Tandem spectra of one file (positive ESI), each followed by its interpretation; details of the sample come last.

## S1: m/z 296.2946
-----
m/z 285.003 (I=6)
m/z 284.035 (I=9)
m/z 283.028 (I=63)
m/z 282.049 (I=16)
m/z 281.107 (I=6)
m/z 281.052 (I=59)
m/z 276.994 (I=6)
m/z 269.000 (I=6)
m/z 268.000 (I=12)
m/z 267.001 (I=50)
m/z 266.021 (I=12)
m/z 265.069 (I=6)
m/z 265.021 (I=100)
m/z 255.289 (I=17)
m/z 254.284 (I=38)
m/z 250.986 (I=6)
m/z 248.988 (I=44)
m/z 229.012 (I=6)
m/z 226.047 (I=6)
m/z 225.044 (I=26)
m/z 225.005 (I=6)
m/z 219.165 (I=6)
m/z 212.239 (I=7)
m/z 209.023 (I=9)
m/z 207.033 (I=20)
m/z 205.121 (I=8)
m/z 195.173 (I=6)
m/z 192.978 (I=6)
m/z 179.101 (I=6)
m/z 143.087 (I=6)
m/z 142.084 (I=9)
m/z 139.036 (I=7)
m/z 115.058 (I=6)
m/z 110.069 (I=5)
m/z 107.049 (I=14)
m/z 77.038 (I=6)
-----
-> Losses from the precursor: C2H2O to 254.284. Fragments with one fitting formula: 77.038 C6H5+. Observed at 6.2 min.

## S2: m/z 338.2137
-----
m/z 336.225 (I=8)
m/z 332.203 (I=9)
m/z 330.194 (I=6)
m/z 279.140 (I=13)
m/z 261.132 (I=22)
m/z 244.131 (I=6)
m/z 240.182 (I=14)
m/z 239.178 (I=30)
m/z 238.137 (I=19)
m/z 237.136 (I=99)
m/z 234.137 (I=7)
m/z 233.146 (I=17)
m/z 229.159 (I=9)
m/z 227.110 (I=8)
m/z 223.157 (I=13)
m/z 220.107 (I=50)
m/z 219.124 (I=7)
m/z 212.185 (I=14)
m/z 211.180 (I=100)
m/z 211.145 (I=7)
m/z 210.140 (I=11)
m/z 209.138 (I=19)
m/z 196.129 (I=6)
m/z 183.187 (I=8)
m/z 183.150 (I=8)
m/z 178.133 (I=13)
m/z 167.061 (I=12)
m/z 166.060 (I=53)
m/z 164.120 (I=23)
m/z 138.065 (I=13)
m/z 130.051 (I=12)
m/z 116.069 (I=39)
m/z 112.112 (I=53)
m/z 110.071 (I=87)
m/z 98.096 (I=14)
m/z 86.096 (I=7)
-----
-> Losses from the precursor: C3H9N to 279.140. Fragments with one fitting formula: 112.112 C7H14N+, 98.096 C6H12N+, 86.096 C5H12N+. Observed at 4.2 min.

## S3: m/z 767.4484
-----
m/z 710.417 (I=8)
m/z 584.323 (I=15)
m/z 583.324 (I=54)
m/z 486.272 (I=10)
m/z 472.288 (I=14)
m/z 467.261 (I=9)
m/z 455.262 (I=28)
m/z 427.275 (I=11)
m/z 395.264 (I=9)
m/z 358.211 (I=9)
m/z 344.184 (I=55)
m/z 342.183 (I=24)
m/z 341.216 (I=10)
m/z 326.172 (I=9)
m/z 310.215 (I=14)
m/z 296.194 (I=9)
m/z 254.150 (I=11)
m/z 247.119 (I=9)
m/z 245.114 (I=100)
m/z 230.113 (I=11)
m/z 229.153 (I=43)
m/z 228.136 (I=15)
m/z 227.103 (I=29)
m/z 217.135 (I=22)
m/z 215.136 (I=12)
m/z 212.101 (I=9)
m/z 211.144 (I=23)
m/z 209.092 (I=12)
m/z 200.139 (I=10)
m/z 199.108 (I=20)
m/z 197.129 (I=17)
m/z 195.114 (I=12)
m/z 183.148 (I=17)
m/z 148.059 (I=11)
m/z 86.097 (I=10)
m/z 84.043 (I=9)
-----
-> Fragments with one fitting formula: 86.097 C5H12N+. Observed at 5.9 min.

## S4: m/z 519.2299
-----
m/z 372.172 (I=3)
m/z 355.165 (I=3)
m/z 354.167 (I=5) "C16H24N3O6+"
m/z 326.173 (I=2)
m/z 277.102 (I=11) "C10H17N2O7+"
m/z 261.123 (I=6) "C14H17N2O3+"
m/z 260.094 (I=6)
m/z 259.092 (I=60) "C10H15N2O6+"
m/z 244.135 (I=4) "C15H18NO2+"
m/z 244.090 (I=2)
m/z 243.137 (I=19) "C16H19O2+"
m/z 242.087 (I=5)
m/z 241.082 (I=42) "C10H13N2O5+"
m/z 233.127 (I=3)
m/z 226.127 (I=2)
m/z 225.122 (I=12) "C11H17N2O3+"
m/z 216.144 (I=10)
m/z 215.139 (I=100) "C10H19N2O3+"
m/z 214.094 (I=2)
m/z 213.086 (I=9) "C9H13N2O4+"
m/z 201.120 (I=2)
m/z 201.087 (I=2)
m/z 198.128 (I=4)
m/z 197.128 (I=39) "C10H17N2O2+"
m/z 195.076 (I=6) "C9H11N2O3+"
m/z 170.114 (I=3)
m/z 169.131 (I=2)
m/z 167.080 (I=2)
m/z 148.059 (I=13)
m/z 141.066 (I=3)
m/z 130.050 (I=14) "C5H8NO3+"
m/z 129.068 (I=3)
m/z 113.073 (I=2)
m/z 102.054 (I=17) "C4H8NO2+"
m/z 86.097 (I=6) "C5H12N+"
m/z 84.042 (I=6)
-----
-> Likely formula C21H34N4O11 ([M+H]+, ion C21H35N4O11+). Likely class: Polypeptides. A better scan would help confirm this. Observed at 1.8 min.
Structure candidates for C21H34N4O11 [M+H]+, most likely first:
- CC(C)CC(NC(=O)C(N)CCC(=O)O)C(=O)NC(CCC(=O)O)C(=O)NC(CCC(=O)O)C(=O)O (in silico), p=0.12
- none of these, p=0.88

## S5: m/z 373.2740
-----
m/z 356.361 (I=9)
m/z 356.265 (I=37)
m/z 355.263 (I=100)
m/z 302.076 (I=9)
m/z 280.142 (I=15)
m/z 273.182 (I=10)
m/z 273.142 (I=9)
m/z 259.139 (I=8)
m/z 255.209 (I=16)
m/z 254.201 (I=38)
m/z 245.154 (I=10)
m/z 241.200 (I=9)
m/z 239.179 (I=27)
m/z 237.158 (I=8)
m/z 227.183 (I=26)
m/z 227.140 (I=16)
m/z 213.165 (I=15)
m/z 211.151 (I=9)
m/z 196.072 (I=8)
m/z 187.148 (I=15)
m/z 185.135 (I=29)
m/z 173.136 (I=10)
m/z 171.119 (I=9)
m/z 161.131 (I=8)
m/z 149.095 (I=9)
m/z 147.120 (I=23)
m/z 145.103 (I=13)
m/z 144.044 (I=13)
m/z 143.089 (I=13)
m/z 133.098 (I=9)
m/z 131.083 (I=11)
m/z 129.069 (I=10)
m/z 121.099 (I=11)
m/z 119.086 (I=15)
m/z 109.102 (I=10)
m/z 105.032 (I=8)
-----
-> The ion is C24H37O3+. Observed at 6.1 min.

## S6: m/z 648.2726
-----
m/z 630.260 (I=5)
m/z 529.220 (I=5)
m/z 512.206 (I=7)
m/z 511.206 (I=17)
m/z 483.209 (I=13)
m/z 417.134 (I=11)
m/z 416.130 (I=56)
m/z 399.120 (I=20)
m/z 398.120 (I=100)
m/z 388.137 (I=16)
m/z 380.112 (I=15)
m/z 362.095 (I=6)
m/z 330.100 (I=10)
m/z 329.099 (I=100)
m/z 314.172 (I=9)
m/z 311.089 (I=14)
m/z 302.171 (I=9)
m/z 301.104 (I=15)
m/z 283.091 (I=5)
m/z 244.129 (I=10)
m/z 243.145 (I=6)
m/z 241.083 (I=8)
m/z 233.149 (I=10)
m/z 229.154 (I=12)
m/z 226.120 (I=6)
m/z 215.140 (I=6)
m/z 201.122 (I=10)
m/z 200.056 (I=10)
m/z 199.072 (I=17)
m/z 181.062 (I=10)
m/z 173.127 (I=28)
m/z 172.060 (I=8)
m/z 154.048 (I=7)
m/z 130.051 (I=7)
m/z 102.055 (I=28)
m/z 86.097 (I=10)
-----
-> Fragments with one fitting formula: 102.055 C4H8NO2+, 86.097 C5H12N+. Observed at 3.3 min.

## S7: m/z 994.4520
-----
m/z 994.451 (I=42) "C47H64N9O15+ precursor"
m/z 880.388 (I=10)
m/z 879.390 (I=22)
m/z 878.401 (I=10)
m/z 716.326 (I=11)
m/z 621.283 (I=6)
m/z 620.277 (I=19)
m/z 619.274 (I=63)
m/z 618.288 (I=30)
m/z 602.256 (I=8)
m/z 601.262 (I=11)
m/z 591.279 (I=20)
m/z 590.292 (I=6)
m/z 584.233 (I=7)
m/z 574.253 (I=9)
m/z 573.271 (I=7)
m/z 506.188 (I=34)
m/z 505.204 (I=17)
m/z 490.271 (I=7)
m/z 489.271 (I=20)
m/z 489.162 (I=5)
m/z 488.182 (I=7)
m/z 478.191 (I=9)
m/z 460.183 (I=8)
m/z 377.190 (I=23)
m/z 376.187 (I=100)
m/z 359.120 (I=23)
m/z 358.139 (I=11)
m/z 279.134 (I=9)
m/z 262.126 (I=9)
m/z 261.123 (I=72) "C14H17N2O3+"
m/z 245.114 (I=10)
m/z 233.129 (I=27) "C13H17N2O2+"
m/z 229.152 (I=7)
m/z 226.118 (I=7) "C10H16N3O3+"
m/z 211.144 (I=6) "C11H19N2O2+"
-----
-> Best ion formula, uncertain: C47H64N9O15+. Observed at 4.6 min.

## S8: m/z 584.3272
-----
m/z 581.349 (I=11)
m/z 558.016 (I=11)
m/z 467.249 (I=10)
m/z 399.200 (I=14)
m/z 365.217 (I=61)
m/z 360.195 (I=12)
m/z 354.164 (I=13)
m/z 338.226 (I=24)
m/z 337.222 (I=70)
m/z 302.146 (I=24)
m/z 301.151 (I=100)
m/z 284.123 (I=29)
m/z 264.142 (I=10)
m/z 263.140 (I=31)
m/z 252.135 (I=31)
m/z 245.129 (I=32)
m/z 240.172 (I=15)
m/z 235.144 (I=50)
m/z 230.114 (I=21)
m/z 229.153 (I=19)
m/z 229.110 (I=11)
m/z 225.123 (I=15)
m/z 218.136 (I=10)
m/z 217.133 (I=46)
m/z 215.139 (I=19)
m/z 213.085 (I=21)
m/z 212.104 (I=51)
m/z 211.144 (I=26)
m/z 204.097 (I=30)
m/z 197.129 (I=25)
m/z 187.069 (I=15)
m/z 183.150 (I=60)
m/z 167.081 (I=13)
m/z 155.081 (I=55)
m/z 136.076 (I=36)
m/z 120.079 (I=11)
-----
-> Unknown. Observed at 4.8 min.

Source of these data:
Sample origin: Staphylococcus aureus
Acquired on: impact
Study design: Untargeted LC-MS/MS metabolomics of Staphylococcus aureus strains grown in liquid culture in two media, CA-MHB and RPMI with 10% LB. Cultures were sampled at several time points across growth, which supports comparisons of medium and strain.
Run details: strain: TCH1516; medium: CA-MHB; time: 3.0 h; method: positive polarity, MS2
Dataset: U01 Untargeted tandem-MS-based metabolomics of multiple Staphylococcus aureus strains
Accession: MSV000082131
